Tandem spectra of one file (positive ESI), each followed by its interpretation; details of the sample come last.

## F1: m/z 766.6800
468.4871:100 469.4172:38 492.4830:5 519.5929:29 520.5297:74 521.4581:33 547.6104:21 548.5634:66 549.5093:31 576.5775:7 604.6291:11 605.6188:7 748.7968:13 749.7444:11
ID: Best ion formula, uncertain: C47H90NO6+. What was isolated is the M+2 isotope of that ion. RT = 1563 s

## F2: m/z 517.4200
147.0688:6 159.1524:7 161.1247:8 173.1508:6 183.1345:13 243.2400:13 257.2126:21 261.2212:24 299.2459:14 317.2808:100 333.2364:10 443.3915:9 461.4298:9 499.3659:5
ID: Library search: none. Formula candidates: C28H57N2O6+, score 0.11. RT = 1577 s

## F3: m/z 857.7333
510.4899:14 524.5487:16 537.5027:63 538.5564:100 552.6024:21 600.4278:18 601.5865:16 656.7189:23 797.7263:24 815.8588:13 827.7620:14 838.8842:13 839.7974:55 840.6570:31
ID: Best ion formula, uncertain: C53H97N2O6+. Another ion of the same compound would help confirm this. RT = 1581 s.
Annotated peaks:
  m/z 797.7263 C52H95NO4+•
  m/z 601.5865 C36H77N2O4+
  m/z 538.5564 C35H72NO2+
  m/z 537.5027 C38H65O+
  m/z 510.4899 C32H64NO3+

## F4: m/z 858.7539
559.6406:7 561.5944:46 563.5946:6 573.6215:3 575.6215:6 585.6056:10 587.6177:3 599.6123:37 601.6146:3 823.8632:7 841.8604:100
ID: Best ion formula, uncertain: C54H100NO6+. A better scan would help confirm this. Much of the strong signal is not assigned to this ion. RT = 1624 s

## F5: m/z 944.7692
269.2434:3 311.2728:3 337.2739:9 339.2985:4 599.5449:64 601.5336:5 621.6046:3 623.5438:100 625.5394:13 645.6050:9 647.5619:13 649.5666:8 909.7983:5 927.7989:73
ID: Best ion formula, uncertain: C61H102NO6+. A better scan would help confirm this. RT = 1599 s.
Annotated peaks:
  m/z 647.5619 C41H75O5+
  m/z 645.6050 C39H81O6+
  m/z 625.5394 C38H73O6+
  m/z 601.5336 C43H69O+
  m/z 599.5449 C43H69N+•
  m/z 337.2739 C21H37O3+

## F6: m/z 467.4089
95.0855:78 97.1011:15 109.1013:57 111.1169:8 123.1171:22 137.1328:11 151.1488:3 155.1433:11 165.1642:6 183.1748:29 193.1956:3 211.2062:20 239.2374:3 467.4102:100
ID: Best ion formula, uncertain: C29H55O4+. RT = 1597 s.
Annotated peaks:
  m/z 467.4102 C29H55O4+ precursor
  m/z 211.2062 C14H27O+
  m/z 193.1956 C14H25+
  m/z 183.1748 C12H23O+
  m/z 165.1642 C12H21+
  m/z 155.1433 C10H19O+
  m/z 137.1328 C10H17+
  m/z 123.1171 C9H15+
  m/z 111.1169 C8H15+
  m/z 109.1013 C8H13+
  m/z 97.1011 C7H13+
  m/z 95.0855 C7H11+

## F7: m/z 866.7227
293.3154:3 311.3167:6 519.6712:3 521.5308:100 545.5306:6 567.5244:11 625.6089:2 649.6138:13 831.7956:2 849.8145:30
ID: C55H96NO6+; most likely C55H92O6 as [M+NH4]+. No structure assigned. A better scan would help confirm this. RT = 1579 s.
Annotated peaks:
  m/z 649.6138 C42H81O4+
  m/z 545.5306 C37H69O2+
  m/z 521.5308 C35H69O2+

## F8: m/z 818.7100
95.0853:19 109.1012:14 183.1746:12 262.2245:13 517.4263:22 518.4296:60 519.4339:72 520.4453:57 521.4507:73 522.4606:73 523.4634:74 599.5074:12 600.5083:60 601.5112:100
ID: Best ion formula, uncertain: C51H94NO6+. What was isolated is the M+2 isotope of that ion. RT = 1580 s

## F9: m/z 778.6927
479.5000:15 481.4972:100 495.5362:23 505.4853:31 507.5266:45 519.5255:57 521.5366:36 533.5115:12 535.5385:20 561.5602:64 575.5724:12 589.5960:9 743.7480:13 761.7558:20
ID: Best ion formula, uncertain: C48H92NO6+. RT = 1586 s

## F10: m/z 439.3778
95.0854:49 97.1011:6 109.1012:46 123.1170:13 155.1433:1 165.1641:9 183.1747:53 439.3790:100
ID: Best ion formula, uncertain: C27H51O4+. RT = 1558 s.
Annotated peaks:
  m/z 439.3790 C27H51O4+ precursor
  m/z 183.1747 C12H23O+
  m/z 165.1641 C12H21+
  m/z 123.1170 C9H15+
  m/z 109.1012 C8H13+
  m/z 97.1011 C7H13+
  m/z 95.0854 C7H11+

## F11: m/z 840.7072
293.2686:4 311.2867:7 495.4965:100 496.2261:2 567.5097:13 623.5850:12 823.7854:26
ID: Best ion formula, uncertain: C53H94NO6+. A better scan would help confirm this. RT = 1578 s

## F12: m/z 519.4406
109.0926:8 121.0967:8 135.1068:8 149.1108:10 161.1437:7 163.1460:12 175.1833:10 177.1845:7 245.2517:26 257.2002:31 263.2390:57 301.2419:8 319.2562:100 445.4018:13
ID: Best ion formula, uncertain: C33H59O4+. A better scan would help confirm this. RT = 1602 s

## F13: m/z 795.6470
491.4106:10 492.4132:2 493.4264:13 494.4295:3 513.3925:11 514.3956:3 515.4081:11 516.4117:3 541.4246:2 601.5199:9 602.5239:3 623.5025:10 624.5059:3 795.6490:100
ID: Best ion formula, uncertain: C49H88NaO6+. RT = 1569 s.
Annotated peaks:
  m/z 795.6490 C49H88NaO6+ precursor
  m/z 623.5025 C39H68NaO4+
  m/z 493.4264 C31H57O4+
  m/z 491.4106 C31H55O4+

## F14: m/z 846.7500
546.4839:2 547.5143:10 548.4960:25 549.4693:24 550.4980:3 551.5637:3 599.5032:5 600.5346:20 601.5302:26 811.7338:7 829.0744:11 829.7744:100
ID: Best ion formula, uncertain: C53H98NO6+. What was isolated is the M+2 isotope of that ion. RT = 1607 s

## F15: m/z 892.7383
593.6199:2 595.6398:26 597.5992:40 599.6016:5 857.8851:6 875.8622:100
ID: Best ion formula, uncertain: C57H98NO6+. Much of the strong signal is not assigned to this ion. RT = 1561 s

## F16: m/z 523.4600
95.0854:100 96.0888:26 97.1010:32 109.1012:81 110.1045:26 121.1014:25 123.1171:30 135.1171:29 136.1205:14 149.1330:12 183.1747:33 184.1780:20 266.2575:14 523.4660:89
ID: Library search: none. Formula candidates: C35H59N2O+, score 0.13. By mass alone: 149.1330 C11H17+, 135.1171 C10H15+, 123.1171 C9H15+, 121.1014 C9H13+, 109.1012 C8H13+, 97.1010 C7H13+, 95.0854 C7H11+. RT = 1561 s

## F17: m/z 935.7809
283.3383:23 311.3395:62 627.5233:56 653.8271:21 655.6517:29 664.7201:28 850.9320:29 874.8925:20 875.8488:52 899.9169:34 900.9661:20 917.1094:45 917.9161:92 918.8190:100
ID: Best ion formula, uncertain: C59H103N2O6+. Another ion of the same compound would help confirm this. RT = 1589 s

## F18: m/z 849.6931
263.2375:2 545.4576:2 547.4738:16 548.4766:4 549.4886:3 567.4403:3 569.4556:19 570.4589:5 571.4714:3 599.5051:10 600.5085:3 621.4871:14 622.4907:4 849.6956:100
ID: Best ion formula, uncertain: C53H94NaO6+. RT = 1609 s.
Annotated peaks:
  m/z 849.6956 C53H94NaO6+ precursor
  m/z 621.4871 C39H66NaO4+
  m/z 599.5051 C39H67O4+
  m/z 547.4738 C35H63O4+
  m/z 263.2375 C18H31O+

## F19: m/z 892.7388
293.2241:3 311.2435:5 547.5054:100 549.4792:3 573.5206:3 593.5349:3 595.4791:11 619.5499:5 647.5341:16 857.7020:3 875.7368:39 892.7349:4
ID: Composition C57H98NO6+; not identified further. A better scan would help confirm this. RT = 1585 s

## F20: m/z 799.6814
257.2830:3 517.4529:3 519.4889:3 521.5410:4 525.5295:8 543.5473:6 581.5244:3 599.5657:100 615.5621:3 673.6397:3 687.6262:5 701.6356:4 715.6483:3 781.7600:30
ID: Best ion formula, uncertain: C51H91O6+. Another ion of the same compound would help confirm this. RT = 1574 s

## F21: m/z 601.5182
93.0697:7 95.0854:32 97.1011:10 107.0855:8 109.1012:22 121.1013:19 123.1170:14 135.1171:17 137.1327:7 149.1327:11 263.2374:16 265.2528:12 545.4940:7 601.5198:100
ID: C39H69O4+; most likely C39H70O5 as [M+H-H2O]+. No structure assigned. RT = 1603 s.
Annotated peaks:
  m/z 601.5198 C39H69O4+ precursor
  m/z 545.4940 C36H65O3+
  m/z 265.2528 C18H33O+
  m/z 263.2374 C18H31O+
  m/z 149.1327 C11H17+
  m/z 137.1327 C10H17+
  m/z 135.1171 C10H15+
  m/z 123.1170 C9H15+
  m/z 121.1013 C9H13+
  m/z 109.1012 C8H13+
  m/z 107.0855 C8H11+
  m/z 97.1011 C7H13+
  m/z 95.0854 C7H11+
  m/z 93.0697 C7H9+

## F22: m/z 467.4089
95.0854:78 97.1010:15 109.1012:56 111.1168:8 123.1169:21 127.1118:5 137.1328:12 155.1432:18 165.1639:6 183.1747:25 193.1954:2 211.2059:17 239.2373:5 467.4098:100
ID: Best ion formula, uncertain: C29H55O4+. RT = 1570 s.
Annotated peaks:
  m/z 467.4098 C29H55O4+ precursor
  m/z 239.2373 C16H31O+
  m/z 211.2059 C14H27O+
  m/z 183.1747 C12H23O+
  m/z 165.1639 C12H21+
  m/z 155.1432 C10H19O+
  m/z 137.1328 C10H17+
  m/z 127.1118 C8H15O+
  m/z 123.1169 C9H15+
  m/z 111.1168 C8H15+
  m/z 109.1012 C8H13+
  m/z 97.1010 C7H13+
  m/z 95.0854 C7H11+

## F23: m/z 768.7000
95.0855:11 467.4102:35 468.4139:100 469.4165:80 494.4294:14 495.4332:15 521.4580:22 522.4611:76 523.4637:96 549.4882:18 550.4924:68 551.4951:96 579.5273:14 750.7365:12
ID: Best ion formula, uncertain: C47H92NO6+. What was isolated is the M+2 isotope of that ion. RT = 1596 s

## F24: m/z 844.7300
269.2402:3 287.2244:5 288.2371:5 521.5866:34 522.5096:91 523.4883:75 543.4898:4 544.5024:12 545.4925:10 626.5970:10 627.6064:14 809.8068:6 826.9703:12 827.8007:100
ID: Composition C53H96NO6+; not identified further. What was isolated is the M+2 isotope of that ion. RT = 1593 s

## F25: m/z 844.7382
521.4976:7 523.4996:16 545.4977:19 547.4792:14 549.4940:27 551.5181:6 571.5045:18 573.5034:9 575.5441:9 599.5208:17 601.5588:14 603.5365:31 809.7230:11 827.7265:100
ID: Best ion formula, uncertain: C53H98NO6+. RT = 1622 s

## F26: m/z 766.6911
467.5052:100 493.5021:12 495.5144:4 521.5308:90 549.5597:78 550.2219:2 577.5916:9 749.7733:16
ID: Best ion formula, uncertain: C47H92NO6+. A better scan would help confirm this. RT = 1595 s.
Annotated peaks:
  m/z 577.5916 C39H77O2+
  m/z 549.5597 C37H73O2+
  m/z 521.5308 C35H69O2+
  m/z 495.5144 C33H67O2+

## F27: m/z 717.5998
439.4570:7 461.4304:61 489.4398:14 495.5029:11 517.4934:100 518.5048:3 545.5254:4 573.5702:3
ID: C43H82NaO6+; most likely C43H82O6 as [M+Na]+. No structure assigned. A better scan would help confirm this. RT = 1561 s.
Annotated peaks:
  m/z 545.5254 C35H70NaO2+
  m/z 517.4934 C33H66NaO2+

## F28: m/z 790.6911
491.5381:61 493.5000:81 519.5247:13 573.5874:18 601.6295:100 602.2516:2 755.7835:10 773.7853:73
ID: Best ion formula, uncertain: C49H92NO6+. RT = 1567 s.
Annotated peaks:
  m/z 601.6295 C42H81O+
  m/z 493.5000 C33H65O2+

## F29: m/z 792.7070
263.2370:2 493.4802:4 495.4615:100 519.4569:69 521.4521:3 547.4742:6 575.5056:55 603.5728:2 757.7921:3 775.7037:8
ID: Composition C49H94NO6+; not identified further. RT = 1607 s

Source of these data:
Sample origin: Homo sapiens
MS platform: LTQ Velos ETD
Preparation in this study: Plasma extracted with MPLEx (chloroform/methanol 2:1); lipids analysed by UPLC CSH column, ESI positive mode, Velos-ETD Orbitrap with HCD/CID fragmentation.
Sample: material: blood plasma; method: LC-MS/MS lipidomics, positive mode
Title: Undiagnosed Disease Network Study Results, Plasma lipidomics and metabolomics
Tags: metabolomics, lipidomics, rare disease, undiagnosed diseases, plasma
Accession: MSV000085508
